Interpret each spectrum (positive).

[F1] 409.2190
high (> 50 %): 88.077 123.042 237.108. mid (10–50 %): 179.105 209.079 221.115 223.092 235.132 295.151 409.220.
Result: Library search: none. No confident formula. Eluted at 641 s.

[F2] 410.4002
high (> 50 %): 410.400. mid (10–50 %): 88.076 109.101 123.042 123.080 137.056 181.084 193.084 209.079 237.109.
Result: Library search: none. No confident formula. Small ions: 88.076 C4H10NO+. Eluted at 643 s.

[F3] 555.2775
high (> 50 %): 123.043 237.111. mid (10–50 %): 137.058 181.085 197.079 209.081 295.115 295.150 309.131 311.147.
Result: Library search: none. No confident formula. Eluted at 649 s.

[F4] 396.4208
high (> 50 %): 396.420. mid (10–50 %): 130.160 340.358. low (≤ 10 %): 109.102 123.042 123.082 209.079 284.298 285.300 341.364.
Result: Best ion formula, uncertain: C26H54NO+. This scan alone may not settle the call. Eluted at 663 s.

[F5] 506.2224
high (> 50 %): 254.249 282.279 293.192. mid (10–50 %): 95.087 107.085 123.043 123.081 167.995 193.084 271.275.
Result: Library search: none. No confident formula. Eluted at 663 s.

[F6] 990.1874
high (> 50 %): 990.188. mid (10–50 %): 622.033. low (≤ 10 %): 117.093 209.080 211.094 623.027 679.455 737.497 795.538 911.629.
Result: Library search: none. No confident formula. Eluted at 678 s.

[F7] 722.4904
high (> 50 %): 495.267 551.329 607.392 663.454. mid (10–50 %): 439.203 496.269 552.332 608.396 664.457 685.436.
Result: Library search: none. Candidate ion formulas, none certain: C46H64N3O4+ 0.14. Eluted at 691 s.

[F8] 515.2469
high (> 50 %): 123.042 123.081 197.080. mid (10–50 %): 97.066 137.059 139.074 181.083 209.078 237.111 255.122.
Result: Best ion formula, uncertain: C21H35N6O9+. The call may need more than this one scan. Confidence 0.74. Eluted at 700 s.
Assigned peaks: 97.066: C6H9O+ | 255.122: C9H15N6O3+

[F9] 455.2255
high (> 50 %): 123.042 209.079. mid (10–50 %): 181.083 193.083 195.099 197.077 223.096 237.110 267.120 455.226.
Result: Best ion formula, uncertain: C21H36NaO9+. The call may need more than this one scan. Confidence 0.71. Eluted at 729 s.
Assigned peaks: 223.096: C10H16NaO4+ | 455.226: C21H36NaO9+ precursor

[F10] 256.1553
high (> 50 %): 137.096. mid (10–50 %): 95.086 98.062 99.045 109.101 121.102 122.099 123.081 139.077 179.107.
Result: Best ion formula, uncertain: C13H22NO4+. This scan alone may not settle the call. Confidence 0.88. Eluted at 731 s.
Assigned peaks: 95.086: C7H11+ | 99.045: C5H7O2+ | 109.101: C8H13+ | 121.102: C9H13+ | 137.096: C9H13O+ | 139.077: C8H11O2+

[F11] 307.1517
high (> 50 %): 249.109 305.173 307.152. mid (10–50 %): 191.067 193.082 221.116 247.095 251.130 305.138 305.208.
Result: Best ion formula, uncertain: C15H24NaO5+. The call may need more than this one scan. Eluted at 750 s.

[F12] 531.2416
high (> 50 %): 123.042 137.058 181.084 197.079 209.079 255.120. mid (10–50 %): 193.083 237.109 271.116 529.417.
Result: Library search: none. No confident formula. Eluted at 753 s.

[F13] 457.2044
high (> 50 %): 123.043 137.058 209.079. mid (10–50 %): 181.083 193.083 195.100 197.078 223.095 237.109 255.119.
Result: Best ion formula, uncertain: C20H34NaO10+. This scan alone may not settle the call. Eluted at 773 s.

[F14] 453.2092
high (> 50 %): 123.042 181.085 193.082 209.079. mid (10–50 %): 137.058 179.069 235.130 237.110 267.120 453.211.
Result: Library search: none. No confident formula. Eluted at 785 s.

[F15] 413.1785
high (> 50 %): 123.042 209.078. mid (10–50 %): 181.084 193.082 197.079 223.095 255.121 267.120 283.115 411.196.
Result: Ion C18H30NaO9+, likely [M+Na]+ of C18H30O9; structure open. Eluted at 786 s.

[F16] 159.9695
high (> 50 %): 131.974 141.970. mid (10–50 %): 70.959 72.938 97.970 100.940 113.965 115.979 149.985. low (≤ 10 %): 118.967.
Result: Likely inorganic or metal-containing ion. Confidence 0.65. Eluted at 800 s.

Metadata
Source given for the study: food metagenome
MS platform: maXis
Preparation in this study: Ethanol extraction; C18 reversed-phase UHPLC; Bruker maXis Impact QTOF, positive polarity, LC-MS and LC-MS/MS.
Material: food
Extract: ethanol
Food: Rice
Method: C18 RP-UHPLC, maXis Impact, positive mode
Setting: Amazon food
Dataset: UrbanizationGradient Foods
